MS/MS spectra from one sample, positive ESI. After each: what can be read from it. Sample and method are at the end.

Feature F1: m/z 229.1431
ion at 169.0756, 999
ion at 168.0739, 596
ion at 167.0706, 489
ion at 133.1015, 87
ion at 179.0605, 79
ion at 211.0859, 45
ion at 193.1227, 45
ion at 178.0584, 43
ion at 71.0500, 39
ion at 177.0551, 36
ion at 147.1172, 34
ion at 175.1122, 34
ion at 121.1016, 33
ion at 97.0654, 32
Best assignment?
Ion formula probably C12H21O4+. Possibly formed in the source. Much of the strong signal is not assigned to this ion. Observed at 10.6 min.

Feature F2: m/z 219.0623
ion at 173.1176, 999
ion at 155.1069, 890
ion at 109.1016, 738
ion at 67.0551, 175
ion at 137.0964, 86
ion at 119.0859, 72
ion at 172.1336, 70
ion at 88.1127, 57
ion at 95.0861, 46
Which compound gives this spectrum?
Ion formula probably C10H12NaO4+. This ion alone may not settle the call. Much of the strong signal is not assigned to this ion. Observed at 10.6 min.

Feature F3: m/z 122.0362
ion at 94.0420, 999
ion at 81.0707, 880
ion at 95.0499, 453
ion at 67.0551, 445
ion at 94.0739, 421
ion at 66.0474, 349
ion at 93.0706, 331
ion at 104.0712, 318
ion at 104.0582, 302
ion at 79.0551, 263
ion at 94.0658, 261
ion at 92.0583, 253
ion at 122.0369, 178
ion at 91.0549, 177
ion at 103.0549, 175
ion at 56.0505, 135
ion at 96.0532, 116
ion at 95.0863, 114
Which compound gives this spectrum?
Neutral losses: CO to 94.0420. By mass alone: 67.0551 C5H7+, 56.0505 C3H6N+. No confident formula. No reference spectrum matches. Observed at 10.6 min.

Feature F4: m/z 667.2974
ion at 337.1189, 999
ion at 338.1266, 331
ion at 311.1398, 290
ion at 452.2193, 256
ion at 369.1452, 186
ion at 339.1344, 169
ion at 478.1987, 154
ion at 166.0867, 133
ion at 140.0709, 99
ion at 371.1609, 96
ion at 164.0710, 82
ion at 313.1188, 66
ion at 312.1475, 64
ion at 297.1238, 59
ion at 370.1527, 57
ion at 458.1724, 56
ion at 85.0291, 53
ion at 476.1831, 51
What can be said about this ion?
Ion formula probably C34H43N4O10+. Confidence 0.72. Observed at 10.6 min.

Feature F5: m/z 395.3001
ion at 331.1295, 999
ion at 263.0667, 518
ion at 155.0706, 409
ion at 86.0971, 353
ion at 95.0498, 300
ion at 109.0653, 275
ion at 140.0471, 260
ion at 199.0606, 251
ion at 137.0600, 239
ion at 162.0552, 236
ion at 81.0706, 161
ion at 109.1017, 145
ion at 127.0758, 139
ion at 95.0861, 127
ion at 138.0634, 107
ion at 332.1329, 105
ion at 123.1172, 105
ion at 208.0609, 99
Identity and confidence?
By mass alone: 95.0498 C6H7O+, 86.0971 C5H12N+, 81.0706 C6H9+. Often a marker: 86.0971 (leucine or isoleucine immonium); isomers are possible. No confident formula. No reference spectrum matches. Observed at 10.6 min.

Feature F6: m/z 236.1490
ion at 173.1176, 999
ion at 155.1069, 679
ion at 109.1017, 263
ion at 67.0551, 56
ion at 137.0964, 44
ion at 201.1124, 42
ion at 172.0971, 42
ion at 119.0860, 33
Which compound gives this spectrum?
Tentatively 2-Hydroxydecanedioic acid, O=C(O)CCCCCCCC(O)C(=O)O (C10H18O5, [M+NH4]+). Confidence 0.53. Observed at 10.6 min.
Ranked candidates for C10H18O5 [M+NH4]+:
2-Hydroxydecanedioic acid, O=C(O)CCCCCCCC(O)C(=O)O, p=53%
other, p=47%

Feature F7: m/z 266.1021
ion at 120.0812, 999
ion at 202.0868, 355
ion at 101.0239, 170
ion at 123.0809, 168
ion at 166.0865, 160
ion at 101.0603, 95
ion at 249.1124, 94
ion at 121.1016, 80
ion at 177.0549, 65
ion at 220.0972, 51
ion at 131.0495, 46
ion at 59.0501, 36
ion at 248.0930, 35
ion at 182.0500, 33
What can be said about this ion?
Neutral losses: CH2O2 + H2O to 202.0868. Tentatively N-succinyl-phenylalanine, O=C(O)CCC(=O)NC(Cc1ccccc1)C(=O)O (C13H15NO5, [M+H]+). Confidence 0.61. Observed at 10.6 min.
Ranked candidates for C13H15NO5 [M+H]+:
N-succinyl-phenylalanine, O=C(O)CCC(=O)NC(Cc1ccccc1)C(=O)O, p=61%
other, p=39%

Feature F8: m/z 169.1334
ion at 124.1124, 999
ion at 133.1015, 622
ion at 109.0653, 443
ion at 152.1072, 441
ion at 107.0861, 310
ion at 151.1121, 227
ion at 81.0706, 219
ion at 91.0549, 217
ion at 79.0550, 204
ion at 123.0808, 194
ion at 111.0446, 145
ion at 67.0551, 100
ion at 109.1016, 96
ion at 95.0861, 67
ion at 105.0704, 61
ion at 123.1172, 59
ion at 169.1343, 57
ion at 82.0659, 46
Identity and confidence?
Neutral losses: NH3 to 152.1072, CH3NO to 124.1124. C9H17N2O+; most likely C9H16N2O as [M+H]+. No structure assigned. Confidence 0.77. Observed at 10.6 min.

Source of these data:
Organism or sample type: Mus musculus
MS platform: Q-Exactive
Study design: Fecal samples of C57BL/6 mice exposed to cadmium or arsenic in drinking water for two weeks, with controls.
Run details: material: feces; method: nanoLC Q-Exactive positive DDA; strain: C57BL/6; medium: drinking water; time: 2 weeks exposure
Dataset: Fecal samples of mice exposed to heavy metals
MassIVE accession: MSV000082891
